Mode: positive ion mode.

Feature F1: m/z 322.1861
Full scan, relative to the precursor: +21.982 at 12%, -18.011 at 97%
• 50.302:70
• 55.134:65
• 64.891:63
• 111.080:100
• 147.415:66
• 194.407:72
Tentative composition C14H28NO7+. Another ion of the same compound would help confirm this. Some main peaks are unassigned, so the spectrum may be mixed. Retention time: 1.9 min. CE 30.

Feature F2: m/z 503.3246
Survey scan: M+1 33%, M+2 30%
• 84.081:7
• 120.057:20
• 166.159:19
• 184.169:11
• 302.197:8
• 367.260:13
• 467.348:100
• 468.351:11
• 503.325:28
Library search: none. Formula candidates: C26H48ClN2O5+, score 0.18. Precursor loses HCl to 467.348. Small ions: 166.159 C11H20N+, 84.081 C5H10N+. Retention time: 1.8 min. CE 30.

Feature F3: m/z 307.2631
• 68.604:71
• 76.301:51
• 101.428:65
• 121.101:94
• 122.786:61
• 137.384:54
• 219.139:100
Composition C20H35O2+; not identified further. This scan alone may not settle the call. Some main peaks are unassigned, so the spectrum may be mixed. The spectrum may be mixed. Retention time: 1.8 min. CE 30.

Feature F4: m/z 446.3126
• 60.081:27 [C3H10N+]
• 67.054:17 [C5H7+]
• 79.054:12 [C6H7+]
• 81.070:18 [C6H9+]
• 85.028:100 [C4H5O2+]
• 88.112:14 [C5H14N+]
• 91.054:6 [C7H7+]
• 93.070:13 [C7H9+]
• 95.085:19 [C7H11+]
• 97.065:5 [C6H9O+]
• 105.070:7 [C8H9+]
• 107.085:11 [C8H11+]
• 109.101:6 [C8H13+]
• 119.085:14 [C9H11+]
• 121.101:15 [C9H13+]
• 133.101:9 [C10H13+]
• 135.117:8 [C10H15+]
• 144.102:10 [C7H14NO2+]
• 147.117:8 [C11H15+]
• 149.134:6
• 163.149:5
• 175.149:8
A weak lead: CAR 16:1;O3, C23H43NO7, [M+H]+. The spectrum may be mixed. Retention time: 1.8 min. CE 30.

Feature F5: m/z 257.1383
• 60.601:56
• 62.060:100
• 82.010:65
Composition C13H21O5+; not identified further. Another ion of the same compound would help confirm this. Some main peaks are unassigned, so the spectrum may be mixed. The spectrum may be mixed. Retention time: 1.9 min. CE 30.

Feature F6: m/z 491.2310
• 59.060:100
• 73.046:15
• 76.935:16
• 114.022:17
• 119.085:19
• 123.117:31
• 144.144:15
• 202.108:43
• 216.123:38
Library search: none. No formula scored well. Small ions: 119.085 C9H11+, 59.060 C2H7N2+. The spectrum may be mixed. Retention time: 1.9 min. CE 30.

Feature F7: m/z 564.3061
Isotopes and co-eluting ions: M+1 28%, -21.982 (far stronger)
• 86.096:11 [C5H12N+]
• 104.107:68 [C5H14NO+]
• 146.982:19 [C2H5NaO4P+]
• 381.243:5 [C25H33O3+]
• 505.232:100 [C25H39NaO7P+]
• 506.237:6
• 564.309:7 [C28H48NNaO7P+ (precursor)]
Likely the lipid LPC 20:5 (C28H48NO7P, [M+Na]+). Retention time: 1.8 min. CE 30.

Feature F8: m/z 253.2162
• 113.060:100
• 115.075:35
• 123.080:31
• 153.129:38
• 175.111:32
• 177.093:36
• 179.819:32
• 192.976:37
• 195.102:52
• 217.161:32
Composition C16H29O2+; not identified further. This scan alone may not settle the call. The spectrum may be mixed. Retention time: 1.8 min. CE 30.

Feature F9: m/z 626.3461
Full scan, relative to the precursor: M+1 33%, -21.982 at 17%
• 121.101:5 [C9H13+]
• 184.053:5
• 184.073:100 [C5H15NO4P+]
• 187.193:4
• 316.312:4
• 541.289:4
Likely the lipid PC 24:6;O (C32H52NO9P, [M+H]+). This scan alone may not settle the call. Retention time: 1.9 min. CE 30.

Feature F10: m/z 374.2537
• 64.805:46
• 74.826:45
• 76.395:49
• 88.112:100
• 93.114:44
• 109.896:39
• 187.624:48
Tentative composition C19H36NO6+. This scan alone may not settle the call. Some main peaks are unassigned, so the spectrum may be mixed. The spectrum may be mixed. Retention time: 1.8 min. CE 30.

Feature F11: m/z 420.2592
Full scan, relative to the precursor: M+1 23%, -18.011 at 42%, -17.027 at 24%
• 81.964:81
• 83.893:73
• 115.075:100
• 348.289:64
Tentative composition C20H38NO8+. This scan alone may not settle the call. Some main peaks are unassigned, so the spectrum may be mixed. Retention time: 1.8 min. CE 30.

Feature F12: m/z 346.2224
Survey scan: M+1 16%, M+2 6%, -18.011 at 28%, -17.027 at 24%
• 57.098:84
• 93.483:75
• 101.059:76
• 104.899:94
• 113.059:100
Composition C17H32NO6+; not identified further. Some main peaks are unassigned, so the spectrum may be mixed. Retention time: 1.9 min. CE 30.

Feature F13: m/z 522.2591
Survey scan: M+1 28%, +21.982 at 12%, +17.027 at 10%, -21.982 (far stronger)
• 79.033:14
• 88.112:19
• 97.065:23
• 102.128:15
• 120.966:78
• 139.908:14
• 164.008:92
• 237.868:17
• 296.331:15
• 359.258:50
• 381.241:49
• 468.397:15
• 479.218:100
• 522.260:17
Composition C25H42NNaO7P+; not identified further. Retention time: 1.8 min. CE 30.

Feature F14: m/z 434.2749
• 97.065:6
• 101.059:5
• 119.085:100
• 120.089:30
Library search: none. No formula scored well. Small ions: 119.085 C9H11+, 97.065 C6H9O+. The spectrum may be mixed. Retention time: 1.8 min. CE 30.

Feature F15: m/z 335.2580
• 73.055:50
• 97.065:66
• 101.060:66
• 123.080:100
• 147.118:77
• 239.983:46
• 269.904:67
Tentative composition C21H35O3+. May be an in-source fragment. The spectrum may be mixed. Retention time: 1.9 min. CE 30.

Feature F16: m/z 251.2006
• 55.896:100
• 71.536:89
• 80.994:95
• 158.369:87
Composition C16H27O2+; not identified further. This scan alone may not settle the call. Some main peaks are unassigned, so the spectrum may be mixed. The spectrum may be mixed. Retention time: 1.8 min. CE 30.

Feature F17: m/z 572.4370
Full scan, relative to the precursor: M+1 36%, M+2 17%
• 71.086:52 [C5H11+]
• 85.101:38 [C6H13+]
• 89.060:100 [C4H9O2+]
• 123.042:28
• 129.840:24
• 133.086:79 [C6H13O3+]
• 177.112:39 [C8H17O4+]
• 233.165:30
• 234.809:25
• 394.984:26
[M+NH4]+ of C28H58O10; a weak lead is CCCCCCCCCCOCCOCCOCCOCCOCCOCCOCCOCCOCCO or something close to it. Retention time: 1.9 min. CE 30.
Possible structures for C28H58O10 [M+NH4]+ (probability): 0.60 CCCCCCCCCCOCCOCCOCCOCCOCCOCCOCCOCCOCCO | 0.40 something else

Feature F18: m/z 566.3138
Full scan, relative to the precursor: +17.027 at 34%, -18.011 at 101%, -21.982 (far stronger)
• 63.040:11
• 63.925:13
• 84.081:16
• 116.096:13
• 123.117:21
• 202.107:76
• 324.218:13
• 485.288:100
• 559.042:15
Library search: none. No formula scored well. Small ions: 123.117 C9H15+, 84.081 C5H10N+. Often a marker: 84.081 (lysine or pipecolate immonium); isomers are possible. Retention time: 1.8 min. CE 30.

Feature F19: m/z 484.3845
• 59.060:32
• 71.086:43 [C5H11+]
• 85.101:45 [C6H13+]
• 88.112:57
• 89.060:93 [C4H9O2+]
• 133.086:86 [C6H13O3+]
• 177.112:53 [C8H17O4+]
• 189.882:35
• 191.182:29
• 225.112:100 [C12H17O4+]
• 242.774:33
• 462.999:31
• 477.781:32
Tentative composition C24H54NO8+. The spectrum may be mixed. Retention time: 1.8 min. CE 30.

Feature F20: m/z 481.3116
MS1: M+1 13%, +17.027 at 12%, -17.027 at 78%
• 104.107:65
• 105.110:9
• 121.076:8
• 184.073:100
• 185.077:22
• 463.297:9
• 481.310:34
A weak lead: LPC 15:1, C23H46NO7P, [M+H]+. The selected precursor is its M+1 isotope peak. Retention time: 1.9 min. CE 30.

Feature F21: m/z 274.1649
• 56.910:14
• 60.044:41
• 69.003:13
• 95.085:28 [C7H11+]
• 99.071:13
• 111.081:18 [C7H11O+]
• 113.060:28 [C6H9O2+]
• 121.101:19 [C9H13+]
• 184.226:13
• 193.122:44 [C12H17O2+]
• 211.133:28 [C12H19O3+]
• 221.118:20 [C13H17O3+]
• 239.128:42 [C13H19O4+]
• 243.286:17
• 256.265:100
Composition C13H24NO5+; not identified further. The spectrum may be mixed. Retention time: 1.9 min. CE 30.

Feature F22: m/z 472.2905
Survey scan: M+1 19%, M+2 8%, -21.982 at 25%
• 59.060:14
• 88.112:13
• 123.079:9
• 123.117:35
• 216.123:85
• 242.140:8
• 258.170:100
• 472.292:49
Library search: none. No formula scored well. Small ions: 123.117 C9H15+, 59.060 C2H7N2+. Retention time: 1.8 min. CE 30.

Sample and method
Organism or sample type: Caenorhabditis elegans
MS platform: Thermo Orbitrap ID-X Tribrid
Sample: time: day 1 adult; genotype: wild type; material: whole worms (day 1 adults); method: positive mode lipidomics, C18; medium: NGM plates with OP50, 51 mM NaCl; chromatography: Reversed phase; Thermo Accucore Vanquish C18+ UHPLC (100 x 2.1mm, 1.5um)
Study: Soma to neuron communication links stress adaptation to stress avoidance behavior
